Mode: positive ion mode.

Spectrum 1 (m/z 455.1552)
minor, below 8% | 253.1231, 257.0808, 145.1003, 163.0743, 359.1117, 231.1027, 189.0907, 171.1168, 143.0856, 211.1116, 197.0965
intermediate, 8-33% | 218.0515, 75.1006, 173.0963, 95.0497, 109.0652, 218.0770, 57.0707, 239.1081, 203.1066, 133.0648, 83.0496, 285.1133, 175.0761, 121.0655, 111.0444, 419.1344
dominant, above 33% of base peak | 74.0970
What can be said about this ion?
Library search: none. Formula: undetermined. Small ions: 173.0963 C12H13O+, 143.0856 C11H11+, 133.0648 C9H9O+, 121.0655 C8H9O+, 111.0444 C6H7O2+, 109.0652 C7H9O+, 95.0497 C6H7O+, 83.0496 C5H7O+, 74.0970 C4H12N+. RT = 4.1 min

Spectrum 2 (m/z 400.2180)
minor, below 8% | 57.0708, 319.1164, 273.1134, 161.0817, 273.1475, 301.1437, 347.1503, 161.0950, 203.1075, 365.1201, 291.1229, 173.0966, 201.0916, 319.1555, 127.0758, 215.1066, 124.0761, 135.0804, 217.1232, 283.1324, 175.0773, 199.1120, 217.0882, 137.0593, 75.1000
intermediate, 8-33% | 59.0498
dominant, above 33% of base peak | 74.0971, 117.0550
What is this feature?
Best ion formula, uncertain: C16H34NO10+. Estimated probability 0.78. RT = 4.3 min.
Annotated peaks: m/z 117.0550 C5H9O3+ | m/z 59.0498 C3H7O+ | m/z 57.0708 C4H9+

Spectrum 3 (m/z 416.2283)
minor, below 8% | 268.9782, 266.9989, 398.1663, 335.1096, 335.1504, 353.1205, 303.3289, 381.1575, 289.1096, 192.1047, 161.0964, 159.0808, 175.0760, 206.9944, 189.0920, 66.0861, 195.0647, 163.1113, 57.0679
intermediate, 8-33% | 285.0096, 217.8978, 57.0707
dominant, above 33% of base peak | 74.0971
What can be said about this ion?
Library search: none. Tentative formulas, best first: C20H34NO8+ (37% of fragment height). Small ions: 74.0971 C4H12N+. RT = 4.3 min

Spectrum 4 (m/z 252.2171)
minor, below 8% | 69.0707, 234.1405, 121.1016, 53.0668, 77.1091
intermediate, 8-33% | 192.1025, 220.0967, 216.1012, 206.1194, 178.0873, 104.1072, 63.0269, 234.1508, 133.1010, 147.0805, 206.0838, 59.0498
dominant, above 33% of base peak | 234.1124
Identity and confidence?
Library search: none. Formula: undetermined. Small ions: 104.1072 C5H14NO+. RT = 4.4 min

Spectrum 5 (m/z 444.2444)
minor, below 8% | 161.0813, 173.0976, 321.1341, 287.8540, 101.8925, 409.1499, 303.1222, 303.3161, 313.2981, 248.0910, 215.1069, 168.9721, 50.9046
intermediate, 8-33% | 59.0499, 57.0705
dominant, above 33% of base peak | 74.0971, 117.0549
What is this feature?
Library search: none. Tentative formulas, best first: C18H38NO11+ (68% of fragment height). If C18H38NO11+: fragment formulas: 161.0813 C7H13O4+, 117.0549 C5H9O3+, 59.0499 C3H7O+, 57.0705 C4H9+. RT = 4.5 min

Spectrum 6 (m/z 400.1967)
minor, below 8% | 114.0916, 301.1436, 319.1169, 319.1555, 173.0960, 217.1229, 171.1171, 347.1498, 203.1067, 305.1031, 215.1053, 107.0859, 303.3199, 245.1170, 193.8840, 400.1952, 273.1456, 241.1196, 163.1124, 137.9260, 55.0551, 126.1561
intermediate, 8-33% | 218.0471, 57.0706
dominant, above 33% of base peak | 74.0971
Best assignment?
Best ion formula, uncertain: C19H30NO8+. Estimated probability 0.85. RT = 4.6 min.
Annotated peaks: m/z 400.1952 C19H30NO8+ precursor | m/z 57.0706 C4H9+

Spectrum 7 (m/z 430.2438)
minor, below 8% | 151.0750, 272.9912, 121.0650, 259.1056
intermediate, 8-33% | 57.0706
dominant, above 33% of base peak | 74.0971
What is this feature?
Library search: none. Tentative formulas, best first: C21H36NO8+ (84% of fragment height). Small ions: 74.0971 C4H12N+, 57.0706 C4H9+. RT = 5.2 min

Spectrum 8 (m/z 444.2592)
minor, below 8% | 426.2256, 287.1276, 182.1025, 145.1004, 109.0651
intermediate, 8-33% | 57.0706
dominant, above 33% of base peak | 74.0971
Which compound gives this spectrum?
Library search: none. Tentative formulas, best first: C22H38NO8+ (86% of fragment height). Small ions: 74.0971 C4H12N+, 57.0706 C4H9+. RT = 5.4 min

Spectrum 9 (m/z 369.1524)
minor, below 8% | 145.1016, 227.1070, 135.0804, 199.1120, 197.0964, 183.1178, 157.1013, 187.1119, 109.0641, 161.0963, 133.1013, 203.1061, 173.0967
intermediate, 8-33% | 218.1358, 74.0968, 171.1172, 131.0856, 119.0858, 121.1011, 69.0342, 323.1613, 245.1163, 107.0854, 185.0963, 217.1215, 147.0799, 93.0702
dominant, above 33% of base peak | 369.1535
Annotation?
Likely formula C16H26O8 ([M+Na]+, ion C16H26NaO8+). This ion alone may not settle the call. Estimated probability 0.81. RT = 6.0 min.
Annotated peaks: m/z 369.1535 C16H26NaO8+ precursor | m/z 245.1163 C13H18NaO3+ | m/z 227.1070 C15H15O2+ | m/z 217.1215 C12H18NaO2+ | m/z 199.1120 C14H15O+ | m/z 197.0964 C14H13O+ | m/z 187.1119 C13H15O+ | m/z 185.0963 C13H13O+ | m/z 183.1178 C14H15+ | m/z 173.0967 C12H13O+ | m/z 171.1172 C13H15+ | m/z 161.0963 C11H13O+ | m/z 157.1013 C12H13+ | m/z 145.1016 C11H13+ | m/z 135.0804 C9H11O+ | m/z 133.1013 C10H13+ | m/z 131.0856 C10H11+ | m/z 121.1011 C9H13+ | m/z 119.0858 C9H11+ | m/z 107.0854 C8H11+ | m/z 93.0702 C7H9+ | m/z 69.0342 C4H5O+

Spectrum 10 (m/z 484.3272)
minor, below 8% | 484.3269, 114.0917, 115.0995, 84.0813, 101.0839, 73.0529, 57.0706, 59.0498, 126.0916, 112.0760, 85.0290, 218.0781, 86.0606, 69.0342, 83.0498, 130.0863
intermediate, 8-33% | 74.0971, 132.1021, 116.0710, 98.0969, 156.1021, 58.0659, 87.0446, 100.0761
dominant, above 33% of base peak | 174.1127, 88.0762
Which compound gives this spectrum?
Best ion formula, uncertain: C26H46NO7+. Estimated probability 0.85. RT = 6.0 min.
Annotated peaks: m/z 484.3269 C26H46NO7+ precursor | m/z 174.1127 C8H16NO3+ | m/z 156.1021 C8H14NO2+ | m/z 132.1021 C6H14NO2+ | m/z 116.0710 C5H10NO2+ | m/z 114.0917 C6H12NO+ | m/z 100.0761 C5H10NO+ | m/z 98.0969 C6H12N+ | m/z 88.0762 C4H10NO+ | m/z 87.0446 C4H7O2+ | m/z 84.0813 C5H10N+ | m/z 74.0971 C4H12N+ | m/z 58.0659 C3H8N+

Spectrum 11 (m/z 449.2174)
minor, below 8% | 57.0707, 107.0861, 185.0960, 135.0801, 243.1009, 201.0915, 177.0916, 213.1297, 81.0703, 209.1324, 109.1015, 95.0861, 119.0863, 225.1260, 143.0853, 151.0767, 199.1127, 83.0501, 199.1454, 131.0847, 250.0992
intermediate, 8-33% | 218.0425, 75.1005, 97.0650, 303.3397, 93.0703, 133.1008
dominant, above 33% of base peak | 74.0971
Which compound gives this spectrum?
Best ion formula, uncertain: C24H33O8+. Much of the strong signal is not assigned to this ion. RT = 6.7 min

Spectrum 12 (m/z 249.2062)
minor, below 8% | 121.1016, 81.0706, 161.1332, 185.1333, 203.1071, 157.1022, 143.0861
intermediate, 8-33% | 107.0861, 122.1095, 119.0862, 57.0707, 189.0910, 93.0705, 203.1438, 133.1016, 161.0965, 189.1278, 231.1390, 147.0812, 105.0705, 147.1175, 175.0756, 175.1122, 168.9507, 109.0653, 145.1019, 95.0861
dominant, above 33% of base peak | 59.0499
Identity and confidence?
Best ion formula, uncertain: C13H29O4+. Estimated probability 0.60. RT = 7.2 min.
Annotated peaks: m/z 161.1332 C12H17+ (CH12O4 lost) | m/z 147.1175 C11H15+ | m/z 133.1016 C10H13+ | m/z 121.1016 C9H13+ | m/z 119.0862 C9H11+ | m/z 109.0653 C7H9O+ | m/z 107.0861 C8H11+ | m/z 105.0705 C8H9+ | m/z 95.0861 C7H11+ | m/z 93.0705 C7H9+ | m/z 81.0706 C6H9+ | m/z 59.0499 C3H7O+ | m/z 57.0707 C4H9+

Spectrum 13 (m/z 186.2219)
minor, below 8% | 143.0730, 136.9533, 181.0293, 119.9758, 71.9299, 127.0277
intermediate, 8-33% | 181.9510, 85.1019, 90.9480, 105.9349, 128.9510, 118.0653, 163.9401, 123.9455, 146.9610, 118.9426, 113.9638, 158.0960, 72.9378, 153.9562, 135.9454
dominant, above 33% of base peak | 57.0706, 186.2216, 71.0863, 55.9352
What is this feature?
The ion is C12H28N+. RT = 7.2 min

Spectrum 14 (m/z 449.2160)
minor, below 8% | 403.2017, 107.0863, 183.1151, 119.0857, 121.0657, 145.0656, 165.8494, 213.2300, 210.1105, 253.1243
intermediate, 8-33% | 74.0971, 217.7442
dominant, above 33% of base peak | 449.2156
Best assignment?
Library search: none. Formula: undetermined. Small ions: 121.0657 C8H9O+, 119.0857 C9H11+, 107.0863 C8H11+, 74.0971 C4H12N+. RT = 7.7 min

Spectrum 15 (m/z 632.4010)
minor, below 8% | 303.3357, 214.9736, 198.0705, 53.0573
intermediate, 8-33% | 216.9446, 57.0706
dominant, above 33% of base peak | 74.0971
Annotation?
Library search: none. Formula: undetermined. Small ions: 74.0971 C4H12N+, 57.0706 C4H9+. RT = 7.8 min

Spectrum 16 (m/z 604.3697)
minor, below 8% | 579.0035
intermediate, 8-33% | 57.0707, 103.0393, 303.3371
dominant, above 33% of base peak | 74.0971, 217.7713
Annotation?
Best ion formula, uncertain: C30H54NO11+. Estimated probability 0.81. RT = 7.8 min.
Annotated peaks: m/z 103.0393 C4H7O3+ | m/z 74.0971 C4H12N+ | m/z 57.0707 C4H9+

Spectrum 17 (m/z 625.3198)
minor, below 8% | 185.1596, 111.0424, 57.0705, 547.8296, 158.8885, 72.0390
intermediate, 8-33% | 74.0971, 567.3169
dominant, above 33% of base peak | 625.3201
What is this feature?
The ion is C30H50NaO12+. This ion alone may not settle the call. RT = 7.9 min

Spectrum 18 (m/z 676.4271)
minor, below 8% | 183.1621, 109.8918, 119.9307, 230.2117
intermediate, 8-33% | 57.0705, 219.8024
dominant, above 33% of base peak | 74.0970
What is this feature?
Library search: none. Tentative formulas, best first: C34H62NO12+ (71% of fragment height). Small ions: 74.0970 C4H12N+, 57.0705 C4H9+. RT = 7.9 min

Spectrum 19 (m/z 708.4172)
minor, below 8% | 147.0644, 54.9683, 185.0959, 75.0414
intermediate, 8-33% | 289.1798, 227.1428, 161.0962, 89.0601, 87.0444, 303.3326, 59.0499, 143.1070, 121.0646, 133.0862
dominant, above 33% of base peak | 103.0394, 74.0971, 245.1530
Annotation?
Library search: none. Formula: undetermined. Small ions: 161.0962 C11H13O+, 143.1070 C8H15O2+, 133.0862 C6H13O3+, 103.0394 C4H7O3+, 89.0601 C4H9O2+, 87.0444 C4H7O2+, 74.0971 C4H12N+, 59.0499 C3H7O+. RT = 7.9 min

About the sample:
Source given for the study: environmental samples
Instrument: Q Exactive HF
Study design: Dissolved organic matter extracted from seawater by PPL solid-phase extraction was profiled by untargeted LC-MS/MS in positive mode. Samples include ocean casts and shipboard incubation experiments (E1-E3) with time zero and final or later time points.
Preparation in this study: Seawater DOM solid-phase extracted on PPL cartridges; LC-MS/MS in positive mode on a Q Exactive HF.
Extract: PPL solid-phase extraction
Material: seawater dissolved organic matter
Method: LC-MS/MS positive mode, Q Exactive HF
Setting: incubation experiment E3
Title: LC-MS/MS based non-targeted metabolomics from PPL solid-phase-extracted DOM from EXPORTS
Tags: DOM, LC-MS/MS
